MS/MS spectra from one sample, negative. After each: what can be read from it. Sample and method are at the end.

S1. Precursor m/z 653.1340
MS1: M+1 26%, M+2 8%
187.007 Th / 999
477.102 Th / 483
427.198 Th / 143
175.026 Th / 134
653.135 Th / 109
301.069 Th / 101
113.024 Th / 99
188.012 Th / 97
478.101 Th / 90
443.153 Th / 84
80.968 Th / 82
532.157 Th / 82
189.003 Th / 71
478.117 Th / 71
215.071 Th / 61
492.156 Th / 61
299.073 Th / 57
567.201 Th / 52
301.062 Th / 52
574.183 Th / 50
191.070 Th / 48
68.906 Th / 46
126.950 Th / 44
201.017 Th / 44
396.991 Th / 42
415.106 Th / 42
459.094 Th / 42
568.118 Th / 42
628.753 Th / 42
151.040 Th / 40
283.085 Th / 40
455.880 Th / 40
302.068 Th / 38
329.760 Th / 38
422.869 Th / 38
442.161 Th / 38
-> Tentative composition C28H29O18-. A better scan would help confirm this. Some main peaks are unassigned, so the spectrum may be mixed. RT 2.8 min. Collision energy 15.

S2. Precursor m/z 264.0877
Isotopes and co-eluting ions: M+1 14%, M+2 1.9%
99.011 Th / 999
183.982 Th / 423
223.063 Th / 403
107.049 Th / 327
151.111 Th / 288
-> Ion formula C13H14NO5-; adduct and structure open. A better scan would help confirm this. Some main peaks are unassigned, so the spectrum may be mixed. RT 2.9 min. Collision energy 15.

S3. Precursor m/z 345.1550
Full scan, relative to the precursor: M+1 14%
345.155 Th / 999 <precursor>
113.025 Th / 166 <C5H5O3->
173.118 Th / 163 <C9H17O3->
85.030 Th / 138 <C4H5O2->
285.133 Th / 127 <C14H21O6->
75.008 Th / 88 <C2H3O3->
265.111 Th / 75
71.014 Th / 71 <C3H3O2->
107.052 Th / 56 <C7H7O->
215.124 Th / 53
83.013 Th / 50 <C4H3O2->
187.871 Th / 50
228.952 Th / 49
327.145 Th / 49 <C16H23O7->
148.984 Th / 47
285.061 Th / 47
187.041 Th / 46 <C11H7O3->
122.041 Th / 43
266.049 Th / 43
267.068 Th / 43
178.979 Th / 41
229.139 Th / 40
145.061 Th / 38
169.124 Th / 38 <C10H17O2->
188.016 Th / 35
57.035 Th / 33 <C3H5O->
86.001 Th / 33
240.104 Th / 33
333.705 Th / 32
280.083 Th / 31
122.830 Th / 30
155.990 Th / 28
189.085 Th / 26
193.970 Th / 26
166.089 Th / 25
167.107 Th / 25 <C10H15O2->
-> Tentative composition C16H25O8-. RT 2.8 min. Collision energy 15.

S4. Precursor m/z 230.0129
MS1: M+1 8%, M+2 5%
151.039 Th / 999 <C8H7O3->
150.056 Th / 571 <C8H8NO2->
108.023 Th / 270
107.039 Th / 199
149.061 Th / 113
150.052 Th / 112
137.020 Th / 90
152.059 Th / 85
153.055 Th / 82
120.953 Th / 80
158.039 Th / 75
136.018 Th / 74
150.065 Th / 73
174.035 Th / 69
107.015 Th / 67
185.228 Th / 61
186.030 Th / 61
136.011 Th / 48
121.054 Th / 46
212.140 Th / 46
152.064 Th / 46
185.060 Th / 42
149.097 Th / 42
110.033 Th / 41
125.061 Th / 40
130.045 Th / 40
167.918 Th / 40
201.113 Th / 36
216.263 Th / 36
161.063 Th / 33
117.034 Th / 31
149.866 Th / 31
150.916 Th / 29
-> Likely formula C8H9NO5S ([M-H]-, ion C8H8NO5S-). RT 2.6 min. Collision energy 15.
Ranked candidates for C8H9NO5S [M-H]-: 9% methyl 4-sulfamoyloxybenzoate, COC(=O)c1ccc(OS(N)(=O)=O)cc1; 4% Paracetamol sulfate, CC(=O)Nc1ccc(OS(=O)(=O)O)cc1; 87% other

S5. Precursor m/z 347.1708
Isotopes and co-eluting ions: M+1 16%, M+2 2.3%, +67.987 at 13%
113.025 Th / 999 <C5H5O3->
85.030 Th / 498 <C4H5O2->
99.009 Th / 190 <C4H3O3->
128.051 Th / 163
173.118 Th / 158 <C9H17O3->
328.152 Th / 130
130.068 Th / 128
72.994 Th / 127 <C2HO3->
71.013 Th / 122 <C3H3O2->
174.056 Th / 110
75.009 Th / 85 <C2H3O3->
114.029 Th / 84
57.034 Th / 81 <C3H5O->
95.013 Th / 81 <C5H3O2->
271.057 Th / 70
101.025 Th / 68 <C4H5O3->
89.025 Th / 66 <C3H5O3->
167.106 Th / 63
175.062 Th / 59 <C7H11O5->
216.068 Th / 59
129.018 Th / 56 <C5H5O4->
193.035 Th / 55 <C6H9O7->
157.014 Th / 54 <C6H5O5->
328.146 Th / 51
168.111 Th / 47
206.126 Th / 46
228.129 Th / 45
72.018 Th / 44
172.037 Th / 41
87.014 Th / 40
125.059 Th / 39
175.026 Th / 38
83.013 Th / 36
115.002 Th / 36
171.107 Th / 36
146.818 Th / 35
-> Likely formula C16H28O8 ([M-H]-, ion C16H27O8-). RT 2.7 min. Collision energy 15.

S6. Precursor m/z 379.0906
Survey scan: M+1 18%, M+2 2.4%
178.051 Th / 999
203.072 Th / 779
303.086 Th / 594
93.034 Th / 439 <C6H5O->
137.061 Th / 388 <C8H9O2->
286.106 Th / 349 <C17H14F2NO->
210.057 Th / 330
323.296 Th / 312
295.141 Th / 307
163.033 Th / 300
301.149 Th / 300
379.091 Th / 281 <precursor>
83.051 Th / 277 <C5H7O->
143.050 Th / 270
137.096 Th / 264
205.052 Th / 264 <C11H9O4->
157.089 Th / 246
137.027 Th / 242 <C4H6FO4->
204.046 Th / 240
85.029 Th / 234 <C4H5O2->
194.002 Th / 228
214.091 Th / 222
138.065 Th / 222
174.034 Th / 216
135.047 Th / 204 <C5H8FO3->
99.925 Th / 192
288.060 Th / 192
174.072 Th / 186
302.113 Th / 186
320.143 Th / 180
309.883 Th / 174
335.993 Th / 174
281.121 Th / 168
157.015 Th / 162
149.062 Th / 156
158.961 Th / 156
-> Likely formula C18H15F3N2O4 ([M-H]-, ion C18H14F3N2O4-). A better scan would help confirm this. RT 2.5 min. Collision energy 15.

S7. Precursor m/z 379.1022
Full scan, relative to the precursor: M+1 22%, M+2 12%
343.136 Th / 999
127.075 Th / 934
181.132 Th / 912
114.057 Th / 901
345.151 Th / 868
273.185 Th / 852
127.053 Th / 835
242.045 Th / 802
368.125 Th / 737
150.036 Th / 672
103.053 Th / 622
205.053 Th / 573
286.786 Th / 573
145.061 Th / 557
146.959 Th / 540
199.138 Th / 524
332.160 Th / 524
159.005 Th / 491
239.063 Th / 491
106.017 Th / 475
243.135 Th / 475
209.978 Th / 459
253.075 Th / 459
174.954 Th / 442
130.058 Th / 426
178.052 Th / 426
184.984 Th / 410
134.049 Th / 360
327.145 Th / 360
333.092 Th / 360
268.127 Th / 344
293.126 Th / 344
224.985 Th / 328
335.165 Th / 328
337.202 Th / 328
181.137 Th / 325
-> Tentative composition C16H20NaO9-. Another ion of the same compound would help confirm this. Some main peaks are unassigned, so the spectrum may be mixed. RT 2.7 min. Collision energy 15.

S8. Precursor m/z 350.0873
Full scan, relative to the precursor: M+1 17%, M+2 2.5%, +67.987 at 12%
113.024 Th / 999 <C5H5O3->
85.030 Th / 699 <C4H5O2->
168.028 Th / 521
71.013 Th / 348 <C3H3O2->
174.055 Th / 287 <C10H8NO2->
128.051 Th / 251 <C9H6N->
271.061 Th / 229 <C15H11O5->
95.013 Th / 177 <C5H3O2->
115.004 Th / 159 <C4H3O4->
168.023 Th / 153
86.031 Th / 140
212.988 Th / 134
114.028 Th / 125
107.050 Th / 103 <C7H7O->
150.177 Th / 101
130.069 Th / 94
103.003 Th / 93 <C3H3O4->
234.992 Th / 93
203.000 Th / 89
174.061 Th / 83
131.031 Th / 80
180.083 Th / 76 <C13H10N->
123.048 Th / 74
139.993 Th / 72
89.023 Th / 68
227.939 Th / 68
95.060 Th / 66
57.034 Th / 64 <C3H5O->
157.047 Th / 60
202.151 Th / 60
286.069 Th / 60
295.029 Th / 60
55.019 Th / 56 <C3H3O->
97.047 Th / 56
175.024 Th / 56 <C6H7O6->
130.064 Th / 55
-> Tentative composition C16H16NO8-. RT 2.8 min. Collision energy 15.

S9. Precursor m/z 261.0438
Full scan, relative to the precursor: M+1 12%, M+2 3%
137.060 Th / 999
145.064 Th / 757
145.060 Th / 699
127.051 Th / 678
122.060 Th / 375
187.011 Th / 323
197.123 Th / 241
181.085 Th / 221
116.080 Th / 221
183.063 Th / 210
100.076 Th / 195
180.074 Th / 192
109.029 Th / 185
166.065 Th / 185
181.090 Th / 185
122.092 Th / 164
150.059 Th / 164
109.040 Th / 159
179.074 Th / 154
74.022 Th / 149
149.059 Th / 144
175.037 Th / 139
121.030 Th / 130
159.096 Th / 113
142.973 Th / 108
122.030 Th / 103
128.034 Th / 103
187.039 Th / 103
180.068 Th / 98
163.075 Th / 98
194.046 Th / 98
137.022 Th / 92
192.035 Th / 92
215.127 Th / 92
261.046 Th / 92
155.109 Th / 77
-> Tentative composition C10H13O6S-. A better scan would help confirm this. Some main peaks are unassigned, so the spectrum may be mixed. RT 2.6 min. Collision energy 15.

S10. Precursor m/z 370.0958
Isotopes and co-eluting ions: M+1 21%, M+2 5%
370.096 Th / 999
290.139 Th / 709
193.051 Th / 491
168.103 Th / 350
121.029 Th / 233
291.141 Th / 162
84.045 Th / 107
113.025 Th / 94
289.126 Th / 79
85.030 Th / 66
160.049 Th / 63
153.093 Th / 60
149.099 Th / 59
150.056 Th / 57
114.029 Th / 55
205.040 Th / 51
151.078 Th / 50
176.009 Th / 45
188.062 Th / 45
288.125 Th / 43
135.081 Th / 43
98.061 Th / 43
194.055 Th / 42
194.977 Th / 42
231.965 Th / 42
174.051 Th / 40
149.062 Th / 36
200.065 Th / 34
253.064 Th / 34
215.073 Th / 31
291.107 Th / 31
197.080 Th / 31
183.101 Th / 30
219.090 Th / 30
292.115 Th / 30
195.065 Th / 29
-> Precursor loses SO3 to 290.139. RT 2.6 min. Collision energy 15.

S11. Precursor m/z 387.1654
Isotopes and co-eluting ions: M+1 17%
387.165 Th / 999 <precursor>
193.049 Th / 52 <C10H9O4->
113.025 Th / 51 <C5H5O3->
85.029 Th / 41 <C4H5O2->
115.004 Th / 35 <C4H3O4->
71.014 Th / 23 <C3H3O2->
86.034 Th / 21
211.134 Th / 19 <C12H19O3->
370.157 Th / 18
95.013 Th / 16 <C5H3O2->
149.058 Th / 15
369.159 Th / 14 <C18H25O8->
279.119 Th / 14
369.153 Th / 14
292.007 Th / 13
309.876 Th / 13
321.147 Th / 13
230.838 Th / 13
75.010 Th / 12
134.039 Th / 12
316.037 Th / 12
327.138 Th / 12
129.037 Th / 12
80.904 Th / 12
265.144 Th / 11 <C15H21O4->
289.146 Th / 11 <C17H21O4->
313.162 Th / 11
215.005 Th / 11
266.148 Th / 11
208.058 Th / 10
211.148 Th / 10 <C16H19->
320.151 Th / 10
341.118 Th / 10
359.309 Th / 10
59.071 Th / 10
135.046 Th / 10 <C8H7O2->
-> Tentative composition C18H27O9-. RT 2.7 min. Collision energy 15.

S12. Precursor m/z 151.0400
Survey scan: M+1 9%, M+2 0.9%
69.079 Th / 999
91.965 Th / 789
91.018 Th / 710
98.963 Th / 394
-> Tentative composition C8H7O3-. Some main peaks are unassigned, so the spectrum may be mixed. RT 2.8 min. Collision energy 15.

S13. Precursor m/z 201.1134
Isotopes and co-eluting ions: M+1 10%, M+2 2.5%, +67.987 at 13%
123.045 Th / 999 <C7H7O2->
56.989 Th / 72
108.024 Th / 56
127.115 Th / 55
122.039 Th / 52
124.048 Th / 49
155.109 Th / 37
201.117 Th / 34
156.997 Th / 30
177.131 Th / 28
125.050 Th / 28
129.094 Th / 27
137.096 Th / 27
125.095 Th / 24
111.045 Th / 21
65.992 Th / 21
122.035 Th / 18
-> Ion formula C10H17O4-; adduct and structure open. A better scan would help confirm this. RT 2.7 min. Collision energy 15.

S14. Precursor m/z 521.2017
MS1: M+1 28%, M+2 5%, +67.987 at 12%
521.200 Th / 999 <precursor>
387.167 Th / 644 <C18H27O9->
321.150 Th / 230 <C21H21O3->
156.992 Th / 169
455.152 Th / 133
320.097 Th / 128
299.166 Th / 126 <C19H23O3->
358.056 Th / 109
242.010 Th / 106
388.176 Th / 103
193.034 Th / 98 <C6H9O7->
187.116 Th / 89
266.151 Th / 87
85.029 Th / 85 <C4H5O2->
216.902 Th / 80
492.512 Th / 80
460.001 Th / 78
151.078 Th / 76 <C9H11O2->
271.930 Th / 76
251.097 Th / 72
475.192 Th / 72
113.023 Th / 71 <C5H5O3->
72.991 Th / 70
201.115 Th / 70 <C10H17O4->
383.192 Th / 70
409.209 Th / 70
305.077 Th / 69
293.118 Th / 61 <C19H17O3->
401.142 Th / 59
288.926 Th / 57
204.923 Th / 56
248.961 Th / 56
343.024 Th / 56
113.027 Th / 55
115.040 Th / 54 <C5H7O3->
235.076 Th / 54 <C16H11O2->
-> Tentative composition C26H33O11-. A better scan would help confirm this. RT 2.6 min. Collision energy 15.

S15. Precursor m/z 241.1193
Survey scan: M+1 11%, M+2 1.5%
161.025 Th / 999
145.063 Th / 611 <C5H9N2O3->
127.051 Th / 346 <C5H7N2O2->
109.041 Th / 179 <C5H5N2O->
128.035 Th / 151 <C5H6NO3->
133.029 Th / 143 <C8H5O2->
162.028 Th / 122
165.057 Th / 34
162.057 Th / 32
134.033 Th / 31
165.053 Th / 24
84.045 Th / 23
132.044 Th / 23
129.037 Th / 21
101.071 Th / 21
119.050 Th / 20
108.046 Th / 17
163.033 Th / 15
123.045 Th / 14
147.032 Th / 14
82.031 Th / 13
147.083 Th / 13
96.895 Th / 12
122.039 Th / 12
105.035 Th / 11
133.068 Th / 11
134.062 Th / 11
-> Likely formula C11H18N2O4 ([M-H]-, ion C11H17N2O4-). RT 2.5 min. Collision energy 15.
Ranked candidates for C11H18N2O4 [M-H]-: 17% 5-amino-2-(hex-2-enoylamino)-5-oxopentanoic acid, CCCC=CC(=O)NC(CCC(N)=O)C(=O)O (in silico); 83% other

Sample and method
MS platform: Waters SYNAPT G2-S
